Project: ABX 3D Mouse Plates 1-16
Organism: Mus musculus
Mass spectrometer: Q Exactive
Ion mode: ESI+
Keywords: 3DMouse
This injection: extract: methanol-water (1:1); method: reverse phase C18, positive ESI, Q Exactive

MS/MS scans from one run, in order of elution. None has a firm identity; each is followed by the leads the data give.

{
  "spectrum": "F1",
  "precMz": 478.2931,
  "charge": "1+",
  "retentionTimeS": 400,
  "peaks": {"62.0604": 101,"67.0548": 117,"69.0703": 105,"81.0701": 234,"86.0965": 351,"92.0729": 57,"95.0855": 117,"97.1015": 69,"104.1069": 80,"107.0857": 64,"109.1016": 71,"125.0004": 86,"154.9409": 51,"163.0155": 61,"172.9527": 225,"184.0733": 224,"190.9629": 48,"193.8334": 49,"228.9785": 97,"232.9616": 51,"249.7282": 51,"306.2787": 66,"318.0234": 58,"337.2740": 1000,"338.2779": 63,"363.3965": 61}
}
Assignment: Ion formula probably C23H45NO7P+. Class: Glycerophospholipids. Estimated probability 0.73.
Peak assignments: 62.0604 = C2H8NO+; 67.0548 = C5H7+; 69.0703 = C5H9+; 81.0701 = C6H9+; 86.0965 = C5H12N+; 95.0855 = C7H11+; 97.1015 = C7H13+; 104.1069 = C5H14NO+; 107.0857 = C8H11+; 109.1016 = C8H13+; 125.0004 = C2H6O4P+; 163.0155 = C5H8O4P+; 184.0733 = C5H15NO4P+; 306.2787 = C20H36NO+; 337.2740 = C21H37O3+

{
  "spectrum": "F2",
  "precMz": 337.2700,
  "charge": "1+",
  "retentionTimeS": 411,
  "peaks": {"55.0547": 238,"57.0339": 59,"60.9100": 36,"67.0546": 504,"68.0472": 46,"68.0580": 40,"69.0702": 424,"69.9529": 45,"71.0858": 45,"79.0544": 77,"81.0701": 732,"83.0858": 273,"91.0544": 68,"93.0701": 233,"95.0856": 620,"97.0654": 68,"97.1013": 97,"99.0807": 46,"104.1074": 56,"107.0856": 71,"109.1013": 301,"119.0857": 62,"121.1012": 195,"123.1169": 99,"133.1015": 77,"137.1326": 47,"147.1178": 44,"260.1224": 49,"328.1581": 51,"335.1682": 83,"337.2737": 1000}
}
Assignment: Ranked ion formulas (unconfirmed): C16H37N2O5+ (97% of fragment height). Small ions: 137.1326 C10H17+, 133.1015 C10H13+, 123.1169 C9H15+, 121.1012 C9H13+, 119.0857 C9H11+, 109.1013 C8H13+, 107.0856 C8H11+, 104.1074 C5H14NO+, 99.0807 C6H11O+, 97.1013 C7H13+, 97.0654 C6H9O+, 95.0856 C7H11+, 93.0701 C7H9+, 91.0544 C7H7+, 83.0858 C6H11+, 81.0701 C6H9+, 79.0544 C6H7+, 71.0858 C5H11+, 69.0702 C5H9+, 67.0546 C5H7+, 57.0339 C3H5O+, 55.0547 C4H7+.

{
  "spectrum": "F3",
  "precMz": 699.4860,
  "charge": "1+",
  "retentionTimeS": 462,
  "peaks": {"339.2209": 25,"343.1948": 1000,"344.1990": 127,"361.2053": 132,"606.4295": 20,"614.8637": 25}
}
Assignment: Ranked ion formulas (unconfirmed): C41H68N2O5P+ (77% of fragment height).
